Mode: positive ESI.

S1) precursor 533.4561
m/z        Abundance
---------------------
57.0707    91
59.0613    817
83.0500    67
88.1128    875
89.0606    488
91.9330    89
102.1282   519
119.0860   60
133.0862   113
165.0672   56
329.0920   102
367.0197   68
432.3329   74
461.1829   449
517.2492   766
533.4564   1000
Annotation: Composition C32H62NaO4+; not identified further. This ion alone may not settle the call. Some main peaks are unassigned, so the spectrum may be mixed. RT 2.9 min.

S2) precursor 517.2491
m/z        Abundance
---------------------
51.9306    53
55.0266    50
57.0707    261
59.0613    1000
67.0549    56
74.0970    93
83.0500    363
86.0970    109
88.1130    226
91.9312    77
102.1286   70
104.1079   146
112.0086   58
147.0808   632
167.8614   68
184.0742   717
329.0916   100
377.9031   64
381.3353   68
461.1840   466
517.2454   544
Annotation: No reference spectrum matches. No confident formula. Small ions: 104.1079 C5H14NO+, 102.1286 C6H16N+, 88.1130 C5H14N+, 86.0970 C5H12N+, 74.0970 C4H12N+, 67.0549 C5H7+, 59.0613 C2H7N2+, 57.0707 C4H9+. RT 2.9 min.

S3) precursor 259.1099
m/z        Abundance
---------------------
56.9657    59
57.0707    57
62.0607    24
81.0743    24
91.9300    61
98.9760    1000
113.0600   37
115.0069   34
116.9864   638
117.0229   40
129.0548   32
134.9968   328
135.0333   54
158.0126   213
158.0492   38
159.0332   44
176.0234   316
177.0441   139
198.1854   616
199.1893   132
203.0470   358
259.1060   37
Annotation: Tentative composition C12H20O4P+. Some main peaks are unassigned, so the spectrum may be mixed. RT 3.0 min.

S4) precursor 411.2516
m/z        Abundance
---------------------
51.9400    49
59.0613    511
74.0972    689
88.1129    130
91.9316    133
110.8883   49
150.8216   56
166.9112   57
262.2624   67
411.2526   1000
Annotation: Tentative composition C21H40KO5+. This ion alone may not settle the call. Some main peaks are unassigned, so the spectrum may be mixed. RT 3.0 min.

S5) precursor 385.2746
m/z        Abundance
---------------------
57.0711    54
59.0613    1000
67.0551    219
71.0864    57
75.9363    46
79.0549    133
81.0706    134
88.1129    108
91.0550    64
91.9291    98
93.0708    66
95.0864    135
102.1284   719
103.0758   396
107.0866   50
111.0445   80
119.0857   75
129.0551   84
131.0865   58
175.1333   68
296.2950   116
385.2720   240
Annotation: Tentative composition C25H37O3+. This spectrum alone may not be enough to confirm it. Some main peaks are unassigned, so the spectrum may be mixed. RT 3.0 min.

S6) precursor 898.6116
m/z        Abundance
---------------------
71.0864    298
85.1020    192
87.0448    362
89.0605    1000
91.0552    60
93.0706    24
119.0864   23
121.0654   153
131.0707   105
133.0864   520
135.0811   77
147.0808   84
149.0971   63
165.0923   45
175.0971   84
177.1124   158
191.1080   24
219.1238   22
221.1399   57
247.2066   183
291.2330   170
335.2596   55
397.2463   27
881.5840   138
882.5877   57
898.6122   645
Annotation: Tentatively CCCCCCCCCc1ccc(OCCOCCOCCOCCOCCOCCOCCOCCOCCOCCOCCOCCOCCOCCOCCO)cc1 or a related isomer (C45H84O16, [M+NH4]+). Confidence 0.52. RT 3.0 min.
Peaks: 71.0864: C5H11+; 85.1020: C6H13+; 87.0448: C4H7O2+; 89.0605: C4H9O2+; 91.0552: C7H7+; 121.0654: C8H9O+; 131.0707: C6H11O3+; 133.0864: C6H13O3+; 135.0811: C9H11O+; 147.0808: C10H11O+; 149.0971: C10H13O+; 165.0923: C10H13O2+; 175.0971: C8H15O4+; 177.1124: C8H17O4+; 221.1399: C10H21O5+; 247.2066: C17H27O+; 291.2330: C19H31O2+; 335.2596: C21H35O3+; 881.5840: C45H85O16+ (loss of NH3); 898.6122: C45H88NO16+ precursor
Chance of each structure for C45H84O16 [M+NH4]+: CCCCCCCCCc1ccc(OCCOCCOCCOCCOCCOCCOCCOCCOCCOCCOCCOCCOCCOCCOCCO)cc1: 0.39; CCC(C)CCC(CC)c1ccc(OCCOCCOCCOCCOCCOCCOCCOCCOCCOCCOCCOCCOCCOCCOCCO)cc1: 0.04; none of these: 0.57

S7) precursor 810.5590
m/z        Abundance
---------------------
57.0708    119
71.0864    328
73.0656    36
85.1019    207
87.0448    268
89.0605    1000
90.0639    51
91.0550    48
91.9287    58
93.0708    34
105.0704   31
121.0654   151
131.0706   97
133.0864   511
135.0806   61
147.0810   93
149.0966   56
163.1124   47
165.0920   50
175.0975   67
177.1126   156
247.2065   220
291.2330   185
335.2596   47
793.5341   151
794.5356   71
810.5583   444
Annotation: Tentatively CCCCCCCCCc1ccc(OCCOCCOCCOCCOCCOCCOCCOCCOCCOCCOCCOCCOCCO)cc1 or a related isomer (C41H76O14, [M+NH4]+). Confidence 0.52. RT 3.0 min.
Peaks: 57.0708: C4H9+; 71.0864: C5H11+; 85.1019: C6H13+; 87.0448: C4H7O2+; 89.0605: C4H9O2+; 91.0550: C7H7+; 121.0654: C8H9O+; 131.0706: C6H11O3+; 133.0864: C6H13O3+; 135.0806: C9H11O+; 147.0810: C10H11O+; 149.0966: C10H13O+; 163.1124: C11H15O+; 165.0920: C10H13O2+; 175.0975: C8H15O4+; 177.1126: C8H17O4+; 247.2065: C17H27O+; 291.2330: C19H31O2+; 335.2596: C21H35O3+; 793.5341: C41H77O14+ (loss of NH3); 810.5583: C41H80NO14+ precursor
Chance of each structure for C41H76O14 [M+NH4]+: CCCCCCCCCc1ccc(OCCOCCOCCOCCOCCOCCOCCOCCOCCOCCOCCOCCOCCO)cc1: 0.23; CCCCCCC(C)(C)c1ccc(OCCOCCOCCOCCOCCOCCOCCOCCOCCOCCOCCOCCOCCO)cc1: 0.05; CCC(C)CCC(CC)c1ccc(OCCOCCOCCOCCOCCOCCOCCOCCOCCOCCOCCOCCOCCO)cc1: 0.05; CCCCCC(C)(CC)c1ccc(OCCOCCOCCOCCOCCOCCOCCOCCOCCOCCOCCOCCOCCO)cc1: 0.03; none of these: 0.64

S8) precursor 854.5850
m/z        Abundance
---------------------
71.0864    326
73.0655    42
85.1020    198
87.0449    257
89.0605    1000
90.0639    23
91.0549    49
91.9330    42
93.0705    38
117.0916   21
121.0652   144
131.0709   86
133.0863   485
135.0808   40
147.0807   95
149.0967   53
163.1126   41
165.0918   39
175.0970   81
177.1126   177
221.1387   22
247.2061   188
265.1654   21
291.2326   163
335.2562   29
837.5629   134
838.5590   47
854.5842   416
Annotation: Tentatively CCCCCCCCCc1ccc(OCCOCCOCCOCCOCCOCCOCCOCCOCCOCCOCCOCCOCCOCCO)cc1 or a related isomer (C43H80O15, [M+NH4]+). Confidence 0.52. RT 3.0 min.
Peaks: 71.0864: C5H11+; 73.0655: C4H9O+; 85.1020: C6H13+; 87.0449: C4H7O2+; 89.0605: C4H9O2+; 91.0549: C7H7+; 121.0652: C8H9O+; 131.0709: C6H11O3+; 133.0863: C6H13O3+; 147.0807: C10H11O+; 149.0967: C10H13O+; 163.1126: C11H15O+; 175.0970: C8H15O4+; 177.1126: C8H17O4+; 247.2061: C17H27O+; 291.2326: C19H31O2+; 837.5629: C43H81O15+ (loss of NH3); 838.5590: C42H80NO15+ (loss of CH4); 854.5842: C43H84NO15+ precursor
Chance of each structure for C43H80O15 [M+NH4]+: CCCCCCCCCc1ccc(OCCOCCOCCOCCOCCOCCOCCOCCOCCOCCOCCOCCOCCOCCO)cc1: 0.33; CCC(C)CCC(CC)c1ccc(OCCOCCOCCOCCOCCOCCOCCOCCOCCOCCOCCOCCOCCOCCO)cc1: 0.06; CCCCCCC(C)(C)c1ccc(OCCOCCOCCOCCOCCOCCOCCOCCOCCOCCOCCOCCOCCOCCO)cc1: 0.04; none of these: 0.57

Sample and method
Source: Homo sapiens
Instrument: Q-Exactive
Preparation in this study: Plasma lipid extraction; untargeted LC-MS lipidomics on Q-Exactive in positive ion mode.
Clinical group: early-stage lung cancer
Material: plasma
Method: positive mode LC-MS, Q-Exactive
Title: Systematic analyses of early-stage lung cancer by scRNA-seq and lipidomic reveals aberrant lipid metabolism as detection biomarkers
